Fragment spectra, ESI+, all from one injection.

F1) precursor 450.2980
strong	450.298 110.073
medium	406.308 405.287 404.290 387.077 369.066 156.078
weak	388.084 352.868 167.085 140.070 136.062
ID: C24H40N3O5+; most likely C24H39N3O5 as [M+H]+. No structure assigned. Likely class: Carboxylic acids and derivatives. Eluted at 4.7 min.
Assigned peaks: m/z 110.073 C5H8N3+; m/z 136.062 C4H10NO4+; m/z 156.078 C6H10N3O2+; m/z 404.290 C23H38N3O3+ loss of CH2O2; m/z 406.308 C23H40N3O3+ loss of CO2; m/z 450.298 precursor

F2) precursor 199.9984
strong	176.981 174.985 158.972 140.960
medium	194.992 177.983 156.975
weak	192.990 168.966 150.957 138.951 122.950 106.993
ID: Likely inorganic or metal-containing ion. Eluted at 4.7 min.

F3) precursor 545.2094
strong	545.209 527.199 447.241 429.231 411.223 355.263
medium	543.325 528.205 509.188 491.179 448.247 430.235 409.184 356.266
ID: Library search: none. Tentative formulas, best first: C25H39O9P2+ 0.28. Neutral losses: H2O to 527.199, 2 H2O to 509.188, 3 H2O to 491.179. Eluted at 5.0 min.

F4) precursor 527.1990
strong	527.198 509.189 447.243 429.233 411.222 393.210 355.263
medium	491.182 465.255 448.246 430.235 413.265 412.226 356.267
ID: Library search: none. Tentative formulas, best first: C25H37O8P2+ 0.60. Top candidate: [M+H]+ of C25H36O8P2. Assuming C25H37O8P2+: peaks explained: 509.189 C25H35O7P2+, 491.182 C25H33O6P2+, 355.263 C24H35O2+. Neutral losses: H2O to 509.189, 2 H2O to 491.182. Eluted at 5.1 min.

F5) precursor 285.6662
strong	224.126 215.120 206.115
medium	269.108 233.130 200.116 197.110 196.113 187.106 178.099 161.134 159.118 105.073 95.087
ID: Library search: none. No confident formula. Eluted at 5.3 min.

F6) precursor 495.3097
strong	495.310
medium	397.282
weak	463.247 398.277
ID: Tentative composition C29H44NaO5+. This ion alone may not settle the call. Eluted at 5.6 min.

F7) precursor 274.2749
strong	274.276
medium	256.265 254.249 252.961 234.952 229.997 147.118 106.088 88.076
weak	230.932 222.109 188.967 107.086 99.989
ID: Tentative composition C16H36NO2+. Eluted at 5.7 min.

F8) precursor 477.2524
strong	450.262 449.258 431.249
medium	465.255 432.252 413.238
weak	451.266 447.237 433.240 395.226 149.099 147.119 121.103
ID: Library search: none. No confident formula. Neutral losses: CO to 449.258, CH2O2 to 431.249, CH2O2 + H2O to 413.238. Low-mass fragments fit 147.119 C11H15+, 121.103 C9H13+. Eluted at 5.8 min.

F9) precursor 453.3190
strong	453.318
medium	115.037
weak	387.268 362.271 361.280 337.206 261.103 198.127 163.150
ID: C24H46NaO6+; most likely C24H46O6 as [M+Na]+. No structure assigned. Eluted at 7.2 min.
Assigned peaks: m/z 115.037 C3H8NaO3+; m/z 163.150 C12H19+; m/z 453.318 precursor

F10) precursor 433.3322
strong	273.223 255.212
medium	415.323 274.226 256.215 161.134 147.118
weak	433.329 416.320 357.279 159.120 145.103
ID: [M+H]+ of C27H44O4; a weak lead is Barbourgenin, CC1C2C(CC3C4CCC5CC(O)CCC5(C)C4CCC32C)OC12CCC(CO)CO2 or something close to it. Eluted at 7.4 min.
Assigned peaks: m/z 145.103 C11H13+; m/z 147.118 C11H15+; m/z 161.134 C12H17+; m/z 255.212 C19H27+ loss of C8H18O4; m/z 273.223 C19H29O+ loss of C8H16O3; m/z 357.279 C24H37O2+ loss of C3H8O2; m/z 415.323 C27H43O3+ loss of H2O

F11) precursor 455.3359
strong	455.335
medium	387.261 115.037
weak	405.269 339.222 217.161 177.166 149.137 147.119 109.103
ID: C24H48NaO6+; most likely C24H48O6 as [M+Na]+. No structure assigned. Eluted at 7.6 min.
Assigned peaks: m/z 109.103 C8H13+; m/z 115.037 C3H8NaO3+; m/z 147.119 C11H15+; m/z 177.166 C13H21+; m/z 217.161 C15H21O+; m/z 455.335 precursor

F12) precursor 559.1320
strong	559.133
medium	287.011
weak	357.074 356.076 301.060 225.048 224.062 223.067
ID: Likely siloxane background ion. This scan alone may not settle the call. Eluted at 8.7 min.

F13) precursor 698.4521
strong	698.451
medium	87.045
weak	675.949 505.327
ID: Likely siloxane background ion. This scan alone may not settle the call. Eluted at 9.7 min.

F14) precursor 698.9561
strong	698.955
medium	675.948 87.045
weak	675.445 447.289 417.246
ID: Likely siloxane background ion. This scan alone may not settle the call. Eluted at 9.7 min.

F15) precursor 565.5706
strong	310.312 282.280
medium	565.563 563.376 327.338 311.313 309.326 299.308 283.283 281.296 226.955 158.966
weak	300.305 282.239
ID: [M+H]+ of C36H72N2O2; probably N-[2-(hexadecanoylamino)ethyl]octadecanamide, CCCCCCCCCCCCCCCCCC(=O)NCCNC(=O)CCCCCCCCCCCCCCC or a near isomer. Likely class: Fatty Acyls. Eluted at 10.4 min.
Assigned peaks: m/z 281.296 C18H37N2+; m/z 282.280 C18H36NO+; m/z 299.308 C18H39N2O+; m/z 310.312 C20H40NO+; m/z 327.338 C20H43N2O+
Ranked candidates for C36H72N2O2 [M+H]+: N-[2-(hexadecanoylamino)ethyl]octadecanamide, CCCCCCCCCCCCCCCCCC(=O)NCCNC(=O)CCCCCCCCCCCCCCC, p=72%; not listed, p=28%

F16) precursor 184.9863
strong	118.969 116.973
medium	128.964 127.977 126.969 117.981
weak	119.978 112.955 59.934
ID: Likely inorganic or metal-containing ion. Eluted at 11.1 min.

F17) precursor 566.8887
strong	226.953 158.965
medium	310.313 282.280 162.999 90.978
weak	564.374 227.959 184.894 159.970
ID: Likely inorganic or metal-containing ion. Eluted at 11.1 min.

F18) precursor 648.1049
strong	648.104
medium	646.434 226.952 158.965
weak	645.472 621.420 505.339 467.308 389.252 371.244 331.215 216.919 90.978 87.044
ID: Likely inorganic or metal-containing ion. This scan alone may not settle the call. Eluted at 11.3 min.

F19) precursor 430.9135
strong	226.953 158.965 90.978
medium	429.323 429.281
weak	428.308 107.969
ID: Likely inorganic or metal-containing ion. Eluted at 11.3 min.

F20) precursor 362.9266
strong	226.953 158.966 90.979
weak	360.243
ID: Likely inorganic or metal-containing ion. Eluted at 11.6 min.

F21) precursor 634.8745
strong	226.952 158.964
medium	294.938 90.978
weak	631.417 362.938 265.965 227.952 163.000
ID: Likely inorganic or metal-containing ion. Eluted at 11.6 min.

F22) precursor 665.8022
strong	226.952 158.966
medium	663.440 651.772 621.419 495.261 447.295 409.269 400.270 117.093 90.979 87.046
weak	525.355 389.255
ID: Likely inorganic or metal-containing ion. This scan alone may not settle the call. Eluted at 11.6 min.

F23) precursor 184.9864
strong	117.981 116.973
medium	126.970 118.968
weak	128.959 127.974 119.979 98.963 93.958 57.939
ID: Likely inorganic or metal-containing ion. Eluted at 11.6 min.

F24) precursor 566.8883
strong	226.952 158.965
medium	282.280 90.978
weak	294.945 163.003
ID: Likely inorganic or metal-containing ion. Eluted at 11.6 min.

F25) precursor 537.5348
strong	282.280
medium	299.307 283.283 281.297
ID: [M+H]+ of C34H68N2O2; a weak lead is N-[2-(hexadecanoylamino)ethyl]hexadecanamide, CCCCCCCCCCCCCCCC(=O)NCCNC(=O)CCCCCCCCCCCCCCC or something close to it. Likely class: Fatty Acyls. Eluted at 11.7 min.
Assigned peaks: m/z 281.297 C18H37N2+; m/z 282.280 C18H36NO+; m/z 299.307 C18H39N2O+
Ranked candidates for C34H68N2O2 [M+H]+: N-[2-(hexadecanoylamino)ethyl]hexadecanamide, CCCCCCCCCCCCCCCC(=O)NCCNC(=O)CCCCCCCCCCCCCCC, p=68%; not listed, p=32%

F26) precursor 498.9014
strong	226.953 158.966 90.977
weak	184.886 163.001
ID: Likely salt cluster ion: C7H3O10F6Na6+. Eluted at 12.0 min.

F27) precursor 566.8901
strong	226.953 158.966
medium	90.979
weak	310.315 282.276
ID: Likely inorganic or metal-containing ion. Eluted at 12.1 min.

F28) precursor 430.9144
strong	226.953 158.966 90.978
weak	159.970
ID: Likely inorganic or metal-containing ion. Eluted at 12.2 min.

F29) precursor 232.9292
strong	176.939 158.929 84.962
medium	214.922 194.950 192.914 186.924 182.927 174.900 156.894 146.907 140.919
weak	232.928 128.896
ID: Likely inorganic or metal-containing ion. Eluted at 12.3 min.

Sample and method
Sample origin: Mus musculus
Mass spectrometer: maXis
Preparation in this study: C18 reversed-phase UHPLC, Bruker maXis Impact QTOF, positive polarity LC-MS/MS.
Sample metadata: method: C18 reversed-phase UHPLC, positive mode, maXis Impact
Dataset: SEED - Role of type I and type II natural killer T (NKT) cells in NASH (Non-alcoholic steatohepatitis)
Tags: metabolomics, Non-alcoholic steatohepatitis
Repository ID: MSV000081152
